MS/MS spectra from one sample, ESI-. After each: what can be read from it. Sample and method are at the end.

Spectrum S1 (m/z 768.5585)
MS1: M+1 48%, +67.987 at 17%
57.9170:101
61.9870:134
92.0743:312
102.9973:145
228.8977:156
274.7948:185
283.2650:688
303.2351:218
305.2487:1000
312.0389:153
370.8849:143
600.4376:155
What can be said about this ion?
The ion is C43H79NO8P-. RT 870 s. Collision energy 24.

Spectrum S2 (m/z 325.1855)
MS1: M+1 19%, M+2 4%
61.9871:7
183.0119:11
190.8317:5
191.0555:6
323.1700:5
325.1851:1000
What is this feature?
Ion formula probably C18H29O3S-. A better scan would help confirm this. RT 866 s. Collision energy 24.

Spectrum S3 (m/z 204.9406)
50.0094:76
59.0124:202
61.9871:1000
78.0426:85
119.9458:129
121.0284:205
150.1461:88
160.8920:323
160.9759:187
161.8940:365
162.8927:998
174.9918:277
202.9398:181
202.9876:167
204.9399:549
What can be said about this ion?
Likely inorganic or metal-containing ion. RT 875 s. Collision energy 24.

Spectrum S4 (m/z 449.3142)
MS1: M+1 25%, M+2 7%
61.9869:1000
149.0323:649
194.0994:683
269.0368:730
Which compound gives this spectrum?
The ion is C23H45O8-. May be an in-source fragment. Much of the strong signal is not assigned to this ion. RT 868 s. Collision energy 24.

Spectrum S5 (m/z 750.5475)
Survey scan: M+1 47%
61.9868:39
92.0733:124
165.9364:43
259.2447:68
260.0011:48
303.2336:1000 <C20H31O2->
304.2363:131
331.2642:79 <C22H35O2->
339.2937:44
464.3152:145 <C23H47NO6P->
520.3139:46
538.7294:50
563.5420:53 <C37H71O3- loss of C6H6NO4P>
744.7659:50
750.5502:63 <precursor>
Which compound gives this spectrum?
Likely the lipid PE O-38:5 (C43H78NO7P, [M-H]-). RT 871 s. Collision energy 24.

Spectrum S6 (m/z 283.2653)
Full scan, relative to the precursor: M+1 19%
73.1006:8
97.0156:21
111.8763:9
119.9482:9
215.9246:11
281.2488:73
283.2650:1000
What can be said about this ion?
The ion is C18H35O2-. May be an in-source fragment. RT 871 s. Collision energy 24.

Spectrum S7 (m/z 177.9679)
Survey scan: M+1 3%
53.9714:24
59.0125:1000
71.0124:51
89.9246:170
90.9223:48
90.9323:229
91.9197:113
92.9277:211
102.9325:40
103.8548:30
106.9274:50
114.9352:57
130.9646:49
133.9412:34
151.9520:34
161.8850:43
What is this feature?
Likely inorganic or metal-containing ion. RT 868 s. Collision energy 24.

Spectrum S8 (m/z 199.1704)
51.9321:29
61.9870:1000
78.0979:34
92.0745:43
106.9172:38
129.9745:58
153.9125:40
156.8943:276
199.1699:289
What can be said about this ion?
Likely inorganic or metal-containing ion. The spectrum may be mixed. RT 874 s. Collision energy 24.

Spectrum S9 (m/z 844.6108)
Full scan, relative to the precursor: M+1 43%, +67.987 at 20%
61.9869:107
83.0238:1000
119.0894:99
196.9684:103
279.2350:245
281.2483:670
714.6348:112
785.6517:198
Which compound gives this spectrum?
The ion is C46H87NO10P-. RT 876 s. Collision energy 24.

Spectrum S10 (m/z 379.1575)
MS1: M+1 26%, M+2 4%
61.9871:78
92.0730:168
96.9487:76
297.1538:251 <C16H25O3S- loss of C2H3NaO2>
311.1696:1000 <C17H27O3S- loss of CHNaO2>
What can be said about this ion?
Ion formula probably C18H28NaO5S-. This ion alone may not settle the call. RT 870 s. Collision energy 24.

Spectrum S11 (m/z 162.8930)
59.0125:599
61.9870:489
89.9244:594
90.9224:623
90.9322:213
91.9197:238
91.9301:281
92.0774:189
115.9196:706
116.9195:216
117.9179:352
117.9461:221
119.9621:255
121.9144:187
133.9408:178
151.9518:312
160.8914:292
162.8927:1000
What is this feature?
Likely inorganic or metal-containing ion. RT 867 s. Collision energy 24.

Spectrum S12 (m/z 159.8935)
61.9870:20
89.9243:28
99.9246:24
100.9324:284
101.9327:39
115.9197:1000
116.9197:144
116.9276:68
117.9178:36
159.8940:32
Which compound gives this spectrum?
Likely inorganic or metal-containing ion. The spectrum may be mixed. RT 876 s. Collision energy 24.

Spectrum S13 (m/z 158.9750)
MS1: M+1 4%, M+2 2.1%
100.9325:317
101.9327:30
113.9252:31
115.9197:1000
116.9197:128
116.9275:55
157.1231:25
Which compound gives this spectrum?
Likely inorganic or metal-containing ion. RT 871 s. Collision energy 24.

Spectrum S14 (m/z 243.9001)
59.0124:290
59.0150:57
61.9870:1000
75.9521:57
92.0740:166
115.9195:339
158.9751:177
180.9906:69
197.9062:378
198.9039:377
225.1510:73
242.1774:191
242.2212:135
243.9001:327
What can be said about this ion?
Likely inorganic or metal-containing ion. RT 873 s. Collision energy 24.

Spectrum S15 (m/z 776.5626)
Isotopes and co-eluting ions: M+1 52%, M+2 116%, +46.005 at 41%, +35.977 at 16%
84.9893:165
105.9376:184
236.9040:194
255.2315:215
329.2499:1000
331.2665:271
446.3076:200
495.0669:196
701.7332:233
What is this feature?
Tentatively the lipid PE O-40:6 (C45H80NO7P, [M-H]-). RT 867 s. Collision energy 24.

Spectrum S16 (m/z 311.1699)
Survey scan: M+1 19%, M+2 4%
183.0128:17 <C8H7O3S- loss of C9H20>
309.1520:5
311.1696:1000 <precursor>
What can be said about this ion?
Ion formula probably C17H27O3S-. A better scan would help confirm this. RT 873 s. Collision energy 24.

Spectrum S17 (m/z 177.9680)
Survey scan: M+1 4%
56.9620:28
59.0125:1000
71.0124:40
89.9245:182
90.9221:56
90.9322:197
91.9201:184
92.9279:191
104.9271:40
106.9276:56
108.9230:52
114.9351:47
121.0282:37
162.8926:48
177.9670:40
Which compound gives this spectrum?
Likely inorganic or metal-containing ion. RT 879 s. Collision energy 24.

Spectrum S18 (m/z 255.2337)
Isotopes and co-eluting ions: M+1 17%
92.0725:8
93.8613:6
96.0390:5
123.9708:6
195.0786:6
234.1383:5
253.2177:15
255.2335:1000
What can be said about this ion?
Ion formula probably C16H31O2-. May be an in-source fragment. RT 866 s. Collision energy 24.

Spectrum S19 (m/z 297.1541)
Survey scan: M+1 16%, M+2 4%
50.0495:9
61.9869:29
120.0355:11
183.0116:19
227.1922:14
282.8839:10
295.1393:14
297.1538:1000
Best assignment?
The ion is C16H25O3S-. A better scan would help confirm this. RT 871 s. Collision energy 24.

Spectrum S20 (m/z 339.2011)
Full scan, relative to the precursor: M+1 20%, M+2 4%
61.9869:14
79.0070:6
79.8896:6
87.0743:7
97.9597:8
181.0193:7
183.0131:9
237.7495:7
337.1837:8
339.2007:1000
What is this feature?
Ion formula probably C19H31O3S-. A better scan would help confirm this. RT 871 s. Collision energy 24.

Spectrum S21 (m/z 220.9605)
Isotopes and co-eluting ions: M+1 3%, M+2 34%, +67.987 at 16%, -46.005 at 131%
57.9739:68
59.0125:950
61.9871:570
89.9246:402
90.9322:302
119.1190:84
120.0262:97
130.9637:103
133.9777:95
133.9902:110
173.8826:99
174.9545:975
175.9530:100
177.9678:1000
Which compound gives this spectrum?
Likely inorganic or metal-containing ion. RT 873 s. Collision energy 24.

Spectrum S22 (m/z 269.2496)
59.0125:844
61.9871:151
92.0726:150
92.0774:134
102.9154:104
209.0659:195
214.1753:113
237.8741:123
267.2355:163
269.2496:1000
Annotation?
The ion is C17H33O2-. The spectrum may be mixed. RT 868 s. Collision energy 24.

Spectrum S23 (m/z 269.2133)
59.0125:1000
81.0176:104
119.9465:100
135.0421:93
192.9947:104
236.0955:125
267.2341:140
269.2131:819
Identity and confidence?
Ion formula probably C16H29O3-. The spectrum may be mixed. RT 867 s. Collision energy 24.

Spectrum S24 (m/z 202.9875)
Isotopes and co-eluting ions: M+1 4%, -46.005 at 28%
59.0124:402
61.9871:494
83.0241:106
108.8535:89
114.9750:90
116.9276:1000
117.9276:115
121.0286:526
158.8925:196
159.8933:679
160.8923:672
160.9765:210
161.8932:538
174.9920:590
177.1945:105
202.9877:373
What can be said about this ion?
Likely inorganic or metal-containing ion. A better scan would help confirm this. RT 874 s. Collision energy 24.

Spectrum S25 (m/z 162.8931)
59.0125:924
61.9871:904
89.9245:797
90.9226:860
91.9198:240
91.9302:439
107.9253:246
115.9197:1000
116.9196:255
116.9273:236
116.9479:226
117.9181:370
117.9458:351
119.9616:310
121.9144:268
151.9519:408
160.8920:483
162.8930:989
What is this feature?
Likely inorganic or metal-containing ion. RT 880 s. Collision energy 24.

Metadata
Organism: Homo sapiens
Acquired on: Thermo Q Exactive Orbitrap
Study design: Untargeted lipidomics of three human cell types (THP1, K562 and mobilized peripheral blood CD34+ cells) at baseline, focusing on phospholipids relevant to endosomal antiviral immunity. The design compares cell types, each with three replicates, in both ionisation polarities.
This injection: strain: mobilized peripheral blood CD34+ cells; material: cultured cells; chromatography: Reversed phase; ACQUITY UPLC HSS T3 (150 x 2.1mm,1.8um); group: mPB-CD34+
Study: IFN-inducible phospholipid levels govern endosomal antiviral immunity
